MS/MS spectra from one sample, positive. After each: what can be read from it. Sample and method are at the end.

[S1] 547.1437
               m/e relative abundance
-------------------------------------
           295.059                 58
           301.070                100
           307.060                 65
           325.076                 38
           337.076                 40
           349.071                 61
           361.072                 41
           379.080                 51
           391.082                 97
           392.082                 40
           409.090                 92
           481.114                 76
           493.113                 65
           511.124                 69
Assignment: Composition C26H27O13+; not identified further. Eluted at 3.1 min.

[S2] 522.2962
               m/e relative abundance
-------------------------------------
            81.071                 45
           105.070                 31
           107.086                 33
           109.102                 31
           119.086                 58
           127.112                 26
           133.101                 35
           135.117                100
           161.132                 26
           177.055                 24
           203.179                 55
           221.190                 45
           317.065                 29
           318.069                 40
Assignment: Candidate ion formulas, none certain: C30H40N3O5+ 0.29. Small ions: 161.132 C12H17+, 135.117 C10H15+, 133.101 C10H13+, 127.112 C8H15O+, 119.086 C9H11+, 109.102 C8H13+, 107.086 C8H11+, 105.070 C8H9+, 81.071 C6H9+. Eluted at 3.1 min.

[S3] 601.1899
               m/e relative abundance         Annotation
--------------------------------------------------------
            85.030                  4
           159.042                  8        C8H8NaO2+
           161.062                  4
           177.056                  4         C10H9O3+
           271.045                  5        C11H11O8+
           353.004                  4
           353.142                  5     C12H26NaO10+
           365.088                  4        C17H17O9+
           455.101                  5
           515.198                 11
           516.198                  4
           557.199                 45 C27H34NaO11+ loss of CO2
           558.204                 24
           601.189                100 C28H34NaO13+ (precursor)
Assignment: Tentative composition C28H34NaO13+. This scan alone may not settle the call. Estimated probability 0.81. Eluted at 2.9 min.

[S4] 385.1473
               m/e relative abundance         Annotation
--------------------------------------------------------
           123.119                  2
           137.061                  1          C8H9O2+
           201.057                  1
           227.055                  2        C10H11O6+
           271.047                  2
           299.146                  5 C13H24NaO6+ loss of C3H2O3
           341.157                 28 C15H26NaO7+ loss of CO2
           342.159                  6
           385.147                100 C16H26NaO9+ (precursor)
Assignment: Tentative composition C16H26NaO9+. Estimated probability 0.57. Eluted at 3.0 min.

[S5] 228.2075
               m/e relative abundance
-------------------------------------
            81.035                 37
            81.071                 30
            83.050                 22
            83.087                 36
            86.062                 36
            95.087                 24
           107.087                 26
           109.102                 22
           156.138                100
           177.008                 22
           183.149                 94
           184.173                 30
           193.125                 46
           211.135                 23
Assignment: Tentative composition C12H26N3O+. This scan alone may not settle the call. Eluted at 2.9 min.

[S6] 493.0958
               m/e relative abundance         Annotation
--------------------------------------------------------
            85.029                  4          C4H5O2+
           121.065                  5           C8H9O+
           127.039                  6          C6H7O3+
           149.060                 12          C9H9O2+
           153.091                  5         C9H13O2+
           177.055                 12         C10H9O3+
           181.086                 10        C10H13O3+
           209.081                 36        C11H13O4+
           287.055                  7        C15H11O6+
           303.050                100        C15H11O7+
           304.053                 19
           331.081                 17        C17H15O7+
Assignment: C22H21O13+; most likely C22H20O13 as [M+H]+. No structure assigned. Estimated probability 0.81. Eluted at 2.8 min.
Structure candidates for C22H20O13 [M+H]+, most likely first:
- 6% O=COCC1OC(Oc2c(-c3ccc(O)c(O)c3)oc3cc(O)cc(O)c3c2=O)C(O)C(O)C1O (in silico)
- 4% O=CC1(Oc2c(-c3ccc(O)c(O)c3)oc3cc(O)cc(O)c3c2=O)OC(CO)C(O)C(O)C1O
- 90% other

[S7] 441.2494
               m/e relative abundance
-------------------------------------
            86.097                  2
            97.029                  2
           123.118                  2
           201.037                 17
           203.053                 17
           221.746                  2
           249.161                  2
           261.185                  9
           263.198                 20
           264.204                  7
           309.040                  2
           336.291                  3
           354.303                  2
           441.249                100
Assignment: Small ions: 97.029 C5H5O2+. Eluted at 2.9 min.

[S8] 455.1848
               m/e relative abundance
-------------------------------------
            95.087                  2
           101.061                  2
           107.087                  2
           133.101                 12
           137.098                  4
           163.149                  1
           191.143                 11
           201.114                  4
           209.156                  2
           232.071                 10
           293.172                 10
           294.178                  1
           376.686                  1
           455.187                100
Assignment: Small ions: 163.149 C12H19+, 133.101 C10H13+. Eluted at 3.0 min.

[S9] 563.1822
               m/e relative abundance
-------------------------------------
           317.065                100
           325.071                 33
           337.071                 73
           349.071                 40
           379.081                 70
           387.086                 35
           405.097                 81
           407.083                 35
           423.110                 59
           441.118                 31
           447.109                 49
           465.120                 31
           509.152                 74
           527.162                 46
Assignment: Losses from the precursor: 2 H2O to 527.162, 3 H2O to 509.152. Eluted at 2.9 min.

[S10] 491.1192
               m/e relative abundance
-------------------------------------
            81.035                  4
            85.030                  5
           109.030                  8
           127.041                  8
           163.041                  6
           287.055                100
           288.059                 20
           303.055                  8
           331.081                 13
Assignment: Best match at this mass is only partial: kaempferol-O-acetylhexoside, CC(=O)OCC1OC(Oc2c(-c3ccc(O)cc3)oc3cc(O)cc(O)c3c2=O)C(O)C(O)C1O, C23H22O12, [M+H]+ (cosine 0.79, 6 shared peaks). Eluted at 3.1 min.

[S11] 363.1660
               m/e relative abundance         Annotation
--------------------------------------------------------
            85.029                 26          C4H5O2+
            85.065                 31           C5H9O+
            93.071                 17            C7H9+
            95.086                 25           C7H11+
            97.065                 41           C6H9O+
            97.102                 58           C7H13+
           109.101                 23           C8H13+
           125.096                 42          C8H13O+
           139.075                 29         C8H11O2+
           155.107                 62         C9H15O2+
           165.091                 19        C10H13O2+
           223.133                 40        C13H19O3+
           309.133                100 C16H21O6+ loss of 3 H2O
           310.136                 18
Assignment: Tentative composition C16H27O9+. This ion alone may not settle the call. Estimated probability 0.58. Eluted at 3.0 min.

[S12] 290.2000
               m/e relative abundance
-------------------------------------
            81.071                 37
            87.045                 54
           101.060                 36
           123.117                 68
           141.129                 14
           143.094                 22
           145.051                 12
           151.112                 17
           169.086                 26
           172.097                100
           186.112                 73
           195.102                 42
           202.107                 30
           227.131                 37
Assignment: Small ions: 123.117 C9H15+, 87.045 C4H7O2+, 81.071 C6H9+. Eluted at 2.9 min.

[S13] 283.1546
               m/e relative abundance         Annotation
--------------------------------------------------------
            81.071                 17
            97.066                 21
           101.060                 39          C5H9O2+
           121.065                 33           C8H9O+
           123.118                 17
           125.098                 19
           139.075                 23         C8H11O2+
           147.044                100          C9H7O2+
           155.107                 29         C9H15O2+
           186.115                 39
           187.118                 14
           202.111                 15
           223.136                 19
           283.157                 22 C15H23O5+ (precursor)
Assignment: Tentative composition C15H23O5+. This ion alone may not settle the call. Estimated probability 0.61. Eluted at 3.0 min.

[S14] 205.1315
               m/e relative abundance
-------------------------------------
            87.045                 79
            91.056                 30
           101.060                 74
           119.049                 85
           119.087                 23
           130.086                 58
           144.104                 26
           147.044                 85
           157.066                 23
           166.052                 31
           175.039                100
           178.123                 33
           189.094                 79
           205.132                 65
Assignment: Composition C10H18N2NaO+; not identified further. This scan alone may not settle the call. Some main peaks are unassigned, so the spectrum may be mixed. Eluted at 2.9 min.

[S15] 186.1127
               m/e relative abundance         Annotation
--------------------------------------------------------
            83.087                  5
            84.045                 10          C4H6NO+
            86.061                  7          C4H8NO+
            87.045                 29 C4H7O2+ loss of C5H9NO
            88.022                 19
           101.060                100 C5H9O2+ loss of C4H7NO
           102.063                  7
           107.087                  6
           123.947                  5
           145.104                  6
           159.119                  6
           163.940                  7
           181.953                  6
           186.113                 34 C9H16NO3+ (precursor)
Assignment: Tentative composition C9H16NO3+. Estimated probability 0.78. Eluted at 2.9 min.

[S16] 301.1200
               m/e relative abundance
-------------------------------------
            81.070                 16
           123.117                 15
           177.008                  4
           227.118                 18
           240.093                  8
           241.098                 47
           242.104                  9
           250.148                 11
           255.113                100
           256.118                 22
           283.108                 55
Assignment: Small ions: 123.117 C9H15+, 81.070 C6H9+. Eluted at 3.1 min.

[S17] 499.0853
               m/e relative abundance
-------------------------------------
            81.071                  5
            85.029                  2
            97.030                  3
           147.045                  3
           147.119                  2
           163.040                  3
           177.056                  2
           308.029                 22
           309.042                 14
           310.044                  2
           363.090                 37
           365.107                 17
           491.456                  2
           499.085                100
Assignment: Tentative composition C22H20NaO12+. This scan alone may not settle the call. Eluted at 3.0 min.

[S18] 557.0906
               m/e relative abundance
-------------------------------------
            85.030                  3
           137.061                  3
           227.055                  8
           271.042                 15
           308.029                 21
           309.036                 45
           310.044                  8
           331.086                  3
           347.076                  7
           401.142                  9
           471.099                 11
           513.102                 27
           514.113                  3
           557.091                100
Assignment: C24H22NaO14+; most likely C24H22O14 as [M+Na]+. No structure assigned. Eluted at 2.9 min.

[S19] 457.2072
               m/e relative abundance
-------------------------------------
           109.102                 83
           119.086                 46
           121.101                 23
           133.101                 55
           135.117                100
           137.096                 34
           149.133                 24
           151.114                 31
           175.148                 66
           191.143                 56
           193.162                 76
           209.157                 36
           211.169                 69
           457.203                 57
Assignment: Losses from the precursor: C12H20O10 to 133.101. Small ions: 149.133 C11H17+, 137.096 C9H13O+, 135.117 C10H15+, 133.101 C10H13+, 121.101 C9H13+, 119.086 C9H11+, 109.102 C8H13+. Eluted at 3.0 min.

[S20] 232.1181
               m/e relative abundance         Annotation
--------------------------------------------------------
            86.061                  6          C4H8NO+
            87.045                100          C4H7O2+
            88.048                  5
           158.081                  5 C7H12NO3+ loss of C3H6O2
           172.097                 53 C8H14NO3+ loss of C2H4O2
           173.102                  6
Assignment: Tentatively 2-[acetyl(2-acetyloxyethyl)amino]ethyl acetate, CC(=O)OCCN(CCOC(C)=O)C(C)=O (C10H17NO5, [M+H]+). Estimated probability 0.52. Eluted at 3.1 min.
Structure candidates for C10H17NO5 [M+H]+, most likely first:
- 52% 2-[acetyl(2-acetyloxyethyl)amino]ethyl acetate, CC(=O)OCCN(CCOC(C)=O)C(C)=O
- 48% other

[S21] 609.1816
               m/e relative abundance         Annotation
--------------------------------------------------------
            85.029                 32          C4H5O2+
           287.055                 17        C15H11O6+
           299.054                 54
           303.050                 93        C15H11O7+
           315.050                 67        C16H11O7+
           339.092                 29       C12H19O11+
           367.081                 52        C20H15O7+
           395.076                100
           396.081                 26
           409.092                 23
           413.087                 55        C21H17O9+
           427.103                 36        C22H19O9+
           431.097                 38       C21H19O10+
           445.114                 24       C22H21O10+
Assignment: Composition C28H33O15+; not identified further. Likely class: Flavonoids. Estimated probability 0.99. Eluted at 3.0 min.

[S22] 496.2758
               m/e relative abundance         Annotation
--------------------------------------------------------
            79.055                  6            C6H7+
            81.070                100            C6H9+
            82.074                  7
            85.029                 49          C4H5O2+
            95.086                 16           C7H11+
            97.029                 11          C5H5O2+
           109.030                  6
           127.039                 21          C6H7O3+
           128.044                  4
           137.133                 35          C10H17+
           138.138                  4
           145.050                 40          C6H9O4+
           163.062                 10
           352.128                  4
Assignment: [M+NH4]+ of C22H38O11; a weak lead is Jasminoside N, CC(C)=CCCC(C)=CCOC1OC(COC2OC(CO)C(O)C(O)C2O)C(O)C(O)C1O or something close to it. Likely class: Prenol lipids. Estimated probability 0.51. Eluted at 3.0 min.
Structure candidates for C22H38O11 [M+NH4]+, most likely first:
- 12% Jasminoside N, CC(C)=CCCC(C)=CCOC1OC(COC2OC(CO)C(O)C(O)C2O)C(O)C(O)C1O
- 9% C=CC(C)(CCC=C(C)C)OC1OC(CO)C(OC2OC(CO)C(O)C(O)C2O)C(O)C1O
- 6% CC(C)=CCCC(C)=CCOC1OC(CO)C(OC2OC(CO)C(O)C(O)C2O)C(O)C1O
- 3% C=CC(C)(CCC=C(C)C)OC1OC(COC2OC(CO)C(O)C(O)C2O)C(O)C(O)C1O (in silico)
- 70% other

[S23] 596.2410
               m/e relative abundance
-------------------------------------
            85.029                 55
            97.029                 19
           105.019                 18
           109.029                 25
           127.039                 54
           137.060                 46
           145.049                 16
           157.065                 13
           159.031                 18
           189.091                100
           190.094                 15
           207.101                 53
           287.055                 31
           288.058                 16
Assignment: Small ions: 127.039 C6H7O3+, 109.029 C6H5O2+, 105.019 C3H5O4+, 97.029 C5H5O2+, 85.029 C4H5O2+. Eluted at 2.9 min.

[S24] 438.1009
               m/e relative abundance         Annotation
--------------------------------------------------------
            89.061                  5
           141.052                 16       C5H10NaO3+
           155.032                  6        C5H8NaO4+
           169.047                100       C6H10NaO4+
           170.053                  8
           185.042                 16       C6H10NaO5+
           197.042                  7       C7H10NaO5+
           213.037                 14       C7H10NaO6+
           214.048                  7      C10H9NNaO3+
           216.030                  6        C11H6NO4+
           227.179                  5
           259.043                  7       C8H12NaO8+
           407.082                 57   C16H18NNaO10+•
           408.087                 17
Assignment: C17H21NNaO11+; most likely C17H21NO11 as [M+Na]+. No structure assigned. This ion alone may not settle the call. Estimated probability 0.87. Eluted at 2.8 min.

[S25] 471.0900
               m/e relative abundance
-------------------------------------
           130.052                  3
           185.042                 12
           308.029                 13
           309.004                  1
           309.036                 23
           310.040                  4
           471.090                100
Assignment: Composition C21H20NaO11+; not identified further. Eluted at 2.8 min.

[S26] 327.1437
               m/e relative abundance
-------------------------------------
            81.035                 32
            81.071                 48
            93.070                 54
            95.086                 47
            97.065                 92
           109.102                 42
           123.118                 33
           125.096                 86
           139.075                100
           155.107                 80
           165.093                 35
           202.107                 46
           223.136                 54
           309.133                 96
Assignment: Tentative composition C16H23O7+. Eluted at 3.0 min.

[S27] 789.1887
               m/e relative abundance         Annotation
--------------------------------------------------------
            97.029                 14          C5H5O2+
           151.039                 12          C8H7O3+
           315.050                  4        C16H11O7+
           331.044                  4        C16H11O8+
           331.081                100        C17H15O7+
           332.084                 22
           507.112                  6
Assignment: C36H37O20+; most likely C36H36O20 as [M+H]+. No structure assigned. Estimated probability 0.76. Eluted at 3.0 min.

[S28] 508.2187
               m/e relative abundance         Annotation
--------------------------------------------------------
           121.065                 10           C8H9O+
           131.049                  8           C9H7O+
           148.052                 13         C9H8O2+•
           149.060                 25          C9H9O2+
           162.031                  8
           163.039                  8          C9H7O3+
           177.055                 27         C10H9O3+
           181.086                 10        C10H13O3+
           191.070                 26        C11H11O3+
           209.081                 29        C11H13O4+
           210.085                  6
           237.076                100        C12H13O5+
           238.079                 15
           302.107                  9
Assignment: C25H34NO10+; most likely C25H30O10 as [M+NH4]+. No structure assigned. Estimated probability 0.81. Eluted at 2.9 min.

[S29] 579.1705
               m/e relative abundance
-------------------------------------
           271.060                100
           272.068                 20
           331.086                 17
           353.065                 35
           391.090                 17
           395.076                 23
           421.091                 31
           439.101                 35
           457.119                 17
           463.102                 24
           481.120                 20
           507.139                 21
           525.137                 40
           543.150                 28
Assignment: Composition C27H31O14+; not identified further. This scan alone may not settle the call. Eluted at 2.8 min.

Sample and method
Source: Zea mays
Instrument: Q-Exactive
Study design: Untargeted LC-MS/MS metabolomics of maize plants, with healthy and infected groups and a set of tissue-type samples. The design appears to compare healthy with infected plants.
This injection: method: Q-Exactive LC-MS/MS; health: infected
Study: 3D-Maize I
